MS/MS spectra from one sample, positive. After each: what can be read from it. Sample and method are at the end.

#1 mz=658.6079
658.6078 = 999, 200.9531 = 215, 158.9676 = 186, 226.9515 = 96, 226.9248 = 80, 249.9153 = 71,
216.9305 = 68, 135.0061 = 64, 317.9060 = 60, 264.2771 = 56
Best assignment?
Tentative composition C43H80NO3+. A better scan would help confirm this. RT 12.2 min.

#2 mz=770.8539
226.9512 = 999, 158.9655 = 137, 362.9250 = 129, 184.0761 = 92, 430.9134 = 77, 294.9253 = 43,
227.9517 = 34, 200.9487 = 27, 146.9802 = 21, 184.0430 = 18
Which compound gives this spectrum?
Likely salt cluster ion: C11H7O18F6Na10+. A better scan would help confirm this. (p = 0.87). RT 12.3 min.

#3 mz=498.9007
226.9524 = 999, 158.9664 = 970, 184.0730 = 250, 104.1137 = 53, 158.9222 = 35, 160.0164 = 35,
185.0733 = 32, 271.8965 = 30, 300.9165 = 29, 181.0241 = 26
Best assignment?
Likely inorganic or metal-containing ion. (p = 0.80). RT 12.3 min.

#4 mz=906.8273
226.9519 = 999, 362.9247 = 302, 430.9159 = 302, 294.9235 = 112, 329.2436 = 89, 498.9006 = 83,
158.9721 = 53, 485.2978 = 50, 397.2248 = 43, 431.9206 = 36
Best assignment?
Likely salt cluster ion: C13H13O26Na14+. (p = 0.90). RT 11.9 min.

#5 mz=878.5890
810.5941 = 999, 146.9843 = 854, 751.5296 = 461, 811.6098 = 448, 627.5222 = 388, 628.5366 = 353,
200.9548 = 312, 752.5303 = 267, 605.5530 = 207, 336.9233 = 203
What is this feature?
Tentative composition C47H86NNaO10P+. This ion alone may not settle the call. (p = 0.85). RT 12.2 min.
Peaks: 146.9843: C4H4O4P+ | 200.9548: C4H3NaO6P+

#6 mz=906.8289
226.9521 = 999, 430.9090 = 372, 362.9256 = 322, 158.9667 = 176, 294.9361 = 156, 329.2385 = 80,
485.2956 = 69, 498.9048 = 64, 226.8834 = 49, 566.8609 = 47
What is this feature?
Likely salt cluster ion: C13H13O26Na14+. (p = 0.90). RT 11.9 min.

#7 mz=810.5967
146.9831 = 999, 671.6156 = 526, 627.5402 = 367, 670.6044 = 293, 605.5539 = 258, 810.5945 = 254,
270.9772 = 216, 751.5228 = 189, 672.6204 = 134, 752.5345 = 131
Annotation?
Probably PC 38:4, C46H84NO8P, as [M+H]+. (p = 0.76). RT 11.7 min.
Peaks: 146.9831: C4H4O4P+ | 605.5539: C39H73O4+ | 627.5402: C41H71O4+ | 751.5228: C43H76O8P+ loss of C3H9N | 810.5945: C46H85NO8P+ precursor

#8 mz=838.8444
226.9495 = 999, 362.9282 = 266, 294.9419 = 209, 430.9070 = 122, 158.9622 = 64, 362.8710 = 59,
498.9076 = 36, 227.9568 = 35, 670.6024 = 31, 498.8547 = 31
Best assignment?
Likely salt cluster ion: C12H8O20F6Na11+. (p = 0.89). RT 11.7 min.

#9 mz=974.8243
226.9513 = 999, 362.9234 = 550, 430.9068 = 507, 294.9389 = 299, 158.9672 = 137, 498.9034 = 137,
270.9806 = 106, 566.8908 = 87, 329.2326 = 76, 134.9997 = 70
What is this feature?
Tentative composition C63H108NO6+. A better scan would help confirm this. Much of the strong signal is not assigned to this ion. RT 12.0 min.

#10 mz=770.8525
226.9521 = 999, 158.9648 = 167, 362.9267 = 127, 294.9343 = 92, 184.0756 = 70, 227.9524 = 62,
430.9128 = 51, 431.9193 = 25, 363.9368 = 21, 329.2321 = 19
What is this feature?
Likely salt cluster ion: C11H7O18F6Na10+. (p = 0.90). RT 11.8 min.

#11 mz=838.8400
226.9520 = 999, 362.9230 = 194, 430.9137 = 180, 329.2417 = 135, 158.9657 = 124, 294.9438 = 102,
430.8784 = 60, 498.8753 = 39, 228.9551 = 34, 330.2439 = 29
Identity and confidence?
Likely salt cluster ion: C12H8O20F6Na11+. (p = 0.89). RT 11.9 min.

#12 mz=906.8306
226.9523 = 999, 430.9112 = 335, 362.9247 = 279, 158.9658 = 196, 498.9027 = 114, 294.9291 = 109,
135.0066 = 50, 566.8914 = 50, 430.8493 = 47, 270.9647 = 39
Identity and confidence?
Likely salt cluster ion: C13H13O26Na14+. (p = 0.90). RT 11.4 min.

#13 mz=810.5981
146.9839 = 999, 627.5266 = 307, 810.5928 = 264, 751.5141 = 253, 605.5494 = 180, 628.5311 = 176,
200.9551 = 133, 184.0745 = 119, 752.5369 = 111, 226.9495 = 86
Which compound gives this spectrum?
Probably PC 38:4, C46H84NO8P, as [M+H]+. (p = 0.84). RT 12.1 min.
Peaks: 146.9839: C4H4O4P+ | 628.5311: C40H70NO4+

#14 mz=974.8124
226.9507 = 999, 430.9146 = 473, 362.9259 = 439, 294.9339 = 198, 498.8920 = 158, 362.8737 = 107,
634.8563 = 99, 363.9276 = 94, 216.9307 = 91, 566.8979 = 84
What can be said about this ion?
Likely salt cluster ion: C14H14O28Na15+. (p = 0.65). RT 11.8 min.

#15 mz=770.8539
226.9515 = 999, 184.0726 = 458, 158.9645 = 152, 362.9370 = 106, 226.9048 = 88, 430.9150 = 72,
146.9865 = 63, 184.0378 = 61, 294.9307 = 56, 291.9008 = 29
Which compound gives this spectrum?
Likely salt cluster ion: C11H7O18F6Na10+. A better scan would help confirm this. (p = 0.85). RT 12.3 min.

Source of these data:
Source given for the study: animalia
MS platform: maXis
Preparation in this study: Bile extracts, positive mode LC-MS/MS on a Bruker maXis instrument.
Material: bile
Method: positive mode LC-MS/MS, maXis
Data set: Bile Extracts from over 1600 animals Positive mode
Tags: Bile Acids, Animals, Bile Salts
MassIVE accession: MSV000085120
